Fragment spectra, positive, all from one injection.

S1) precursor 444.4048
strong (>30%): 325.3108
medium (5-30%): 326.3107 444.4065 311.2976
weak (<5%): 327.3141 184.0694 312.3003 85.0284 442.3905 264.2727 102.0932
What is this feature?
Tentative composition C26H54NO4+. Elutes at 7.8 min.

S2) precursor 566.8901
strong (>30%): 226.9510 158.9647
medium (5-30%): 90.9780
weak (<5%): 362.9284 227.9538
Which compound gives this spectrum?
Reads as inorganic or metal-containing ion. Elutes at 10.7 min.

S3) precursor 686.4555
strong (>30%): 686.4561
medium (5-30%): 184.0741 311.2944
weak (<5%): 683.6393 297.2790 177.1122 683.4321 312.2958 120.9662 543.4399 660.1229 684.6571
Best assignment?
Tentative formulas, best first: C40H65NO6P+ (72% of fragment height). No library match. Elutes at 8.9 min.

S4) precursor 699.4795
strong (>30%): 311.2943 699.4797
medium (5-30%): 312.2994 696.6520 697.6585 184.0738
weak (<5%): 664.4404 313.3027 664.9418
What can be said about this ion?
Tentative composition C38H69NO8P+. The selected precursor is its M+1 isotope peak. Elutes at 9.0 min.

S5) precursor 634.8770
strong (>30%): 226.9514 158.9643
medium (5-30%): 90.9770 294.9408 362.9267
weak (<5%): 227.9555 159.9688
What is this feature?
Reads as inorganic or metal-containing ion. Elutes at 10.4 min.

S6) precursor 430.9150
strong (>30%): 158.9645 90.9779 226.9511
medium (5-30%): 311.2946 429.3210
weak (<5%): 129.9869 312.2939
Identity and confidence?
Probably not a sample metabolite as such: salt cluster ion, C6H6O12Na7+. Elutes at 10.1 min.

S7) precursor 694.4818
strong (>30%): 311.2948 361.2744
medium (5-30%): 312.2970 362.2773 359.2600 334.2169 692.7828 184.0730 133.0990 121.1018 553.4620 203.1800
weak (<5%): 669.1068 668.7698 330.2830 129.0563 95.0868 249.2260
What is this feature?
Tentative composition C39H69NO7P+. Elutes at 9.4 min.

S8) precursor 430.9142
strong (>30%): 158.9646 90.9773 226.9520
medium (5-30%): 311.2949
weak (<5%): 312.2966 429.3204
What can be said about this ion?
Probably not a sample metabolite as such: salt cluster ion, C6H6O12Na7+. Elutes at 10.7 min.

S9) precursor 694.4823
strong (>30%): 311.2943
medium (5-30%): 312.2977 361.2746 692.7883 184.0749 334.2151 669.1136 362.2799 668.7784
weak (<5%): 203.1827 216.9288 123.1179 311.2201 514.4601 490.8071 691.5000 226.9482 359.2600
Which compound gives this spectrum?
Main product ions: 361.2746 C23H37O3+, 334.2151 C16H33NO4P+, 311.2943 C20H39O2+, 184.0749 C5H15NO4P+. Tentative composition C39H69NO7P+. Elutes at 9.4 min.

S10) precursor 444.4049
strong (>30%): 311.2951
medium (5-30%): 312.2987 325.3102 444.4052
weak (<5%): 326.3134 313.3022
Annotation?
Tentative composition C26H54NO4+. Elutes at 7.9 min.
Chance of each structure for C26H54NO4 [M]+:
  0.11 CCCCCCCCCCCCCCCCCC(=O)OCC[N+](C)(C)CCOCCO (in silico)
  0.89 other

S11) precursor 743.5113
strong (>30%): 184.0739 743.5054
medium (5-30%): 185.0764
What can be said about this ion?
Tentatively the lipid SM 38:9;O2 (C43H71N2O6P, [M+H]+). Elutes at 8.9 min.

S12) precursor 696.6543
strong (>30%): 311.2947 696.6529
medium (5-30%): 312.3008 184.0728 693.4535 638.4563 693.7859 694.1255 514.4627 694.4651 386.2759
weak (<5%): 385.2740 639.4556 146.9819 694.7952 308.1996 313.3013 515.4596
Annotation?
Tentative composition C43H86NO5+. Elutes at 9.1 min.
Chance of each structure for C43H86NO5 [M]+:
  0.48 2-hydroxyethyl-methyl-bis(2-octadecanoyloxyethyl)azanium, CCCCCCCCCCCCCCCCCC(=O)OCC[N+](C)(CCO)CCOC(=O)CCCCCCCCCCCCCCCCC
  0.52 other

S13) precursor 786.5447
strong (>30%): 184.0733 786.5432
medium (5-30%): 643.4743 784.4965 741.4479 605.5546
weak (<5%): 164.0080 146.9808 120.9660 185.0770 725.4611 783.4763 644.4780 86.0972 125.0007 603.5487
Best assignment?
Tentative composition C46H77NO7P+. Another ion of the same compound would help confirm this. Elutes at 9.6 min.

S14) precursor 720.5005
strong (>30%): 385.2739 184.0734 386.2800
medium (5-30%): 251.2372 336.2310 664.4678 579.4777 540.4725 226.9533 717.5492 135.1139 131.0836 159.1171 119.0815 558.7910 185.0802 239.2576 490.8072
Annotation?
No formula scored well. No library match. Elutes at 9.7 min.

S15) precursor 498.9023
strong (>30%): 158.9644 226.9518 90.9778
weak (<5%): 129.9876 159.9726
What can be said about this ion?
Probably not a sample metabolite as such: salt cluster ion, C7H3O10F6Na6+. Elutes at 10.7 min.

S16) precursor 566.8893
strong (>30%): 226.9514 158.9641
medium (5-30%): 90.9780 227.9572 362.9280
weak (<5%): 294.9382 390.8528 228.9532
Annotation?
Reads as inorganic or metal-containing ion. Elutes at 10.2 min.

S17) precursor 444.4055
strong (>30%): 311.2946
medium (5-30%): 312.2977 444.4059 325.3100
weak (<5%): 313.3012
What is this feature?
Fragments: 325.3100 C21H41O2+, 311.2946 C20H39O2+. Tentative composition C26H54NO4+. Elutes at 7.9 min.
Chance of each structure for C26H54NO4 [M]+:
  0.11 CCCCCCCCCCCCCCCCCC(=O)OCC[N+](C)(C)CCOCCO (in silico)
  0.89 other

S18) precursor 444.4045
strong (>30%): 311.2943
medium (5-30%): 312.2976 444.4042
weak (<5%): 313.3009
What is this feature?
Tentative composition C26H54NO4+. Elutes at 8.0 min.
Chance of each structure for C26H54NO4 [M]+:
  0.11 CCCCCCCCCCCCCCCCCC(=O)OCC[N+](C)(C)CCOCCO (in silico)
  0.89 other

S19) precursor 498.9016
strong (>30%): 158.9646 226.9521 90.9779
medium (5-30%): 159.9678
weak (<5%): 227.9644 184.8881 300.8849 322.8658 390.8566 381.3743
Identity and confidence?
Probably not a sample metabolite as such: salt cluster ion, C7H3O10F6Na6+. Elutes at 10.1 min.

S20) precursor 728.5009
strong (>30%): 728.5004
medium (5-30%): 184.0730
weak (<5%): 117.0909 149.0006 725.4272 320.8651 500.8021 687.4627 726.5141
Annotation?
Tentative formulas, best first: C43H71NO6P+ (63% of fragment height). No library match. Elutes at 9.2 min.

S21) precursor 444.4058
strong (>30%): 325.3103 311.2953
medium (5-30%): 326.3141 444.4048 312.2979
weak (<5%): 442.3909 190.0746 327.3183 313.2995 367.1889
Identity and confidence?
Fragments: 325.3103 C21H41O2+, 311.2953 C20H39O2+. Tentative composition C26H54NO4+. Elutes at 7.8 min.

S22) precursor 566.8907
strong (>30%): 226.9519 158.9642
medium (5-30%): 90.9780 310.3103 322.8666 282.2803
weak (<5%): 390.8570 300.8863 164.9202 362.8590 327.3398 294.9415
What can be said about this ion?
Probably not a sample metabolite as such: salt cluster ion, C8O8F12Na5+. Elutes at 9.7 min.

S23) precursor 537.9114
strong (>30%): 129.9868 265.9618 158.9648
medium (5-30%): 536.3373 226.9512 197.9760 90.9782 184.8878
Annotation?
Reads as inorganic or metal-containing ion. Elutes at 10.7 min.

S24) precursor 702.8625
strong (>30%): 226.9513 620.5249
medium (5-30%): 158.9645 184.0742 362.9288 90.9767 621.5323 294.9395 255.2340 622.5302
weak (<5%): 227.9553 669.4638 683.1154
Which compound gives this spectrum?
Probably not a sample metabolite as such: salt cluster ion, C7H14O21P2Na9+. This scan alone may not settle the call. Elutes at 10.1 min.

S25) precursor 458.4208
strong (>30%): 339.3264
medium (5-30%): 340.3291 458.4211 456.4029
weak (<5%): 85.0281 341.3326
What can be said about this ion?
Tentative formulas, best first: C27H56NO4+ (55% of fragment height). If C27H56NO4+: main product ions: 339.3264 C22H43O2+, 85.0281 C4H5O2+. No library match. Elutes at 8.2 min.

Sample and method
Sample origin: Mus musculus
Acquired on: impact
Preparation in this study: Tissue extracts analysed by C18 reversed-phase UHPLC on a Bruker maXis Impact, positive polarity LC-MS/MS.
Sample: treatment: GBS colonization; method: C18 RP-UHPLC positive maXis Impact; material: vagina
Repository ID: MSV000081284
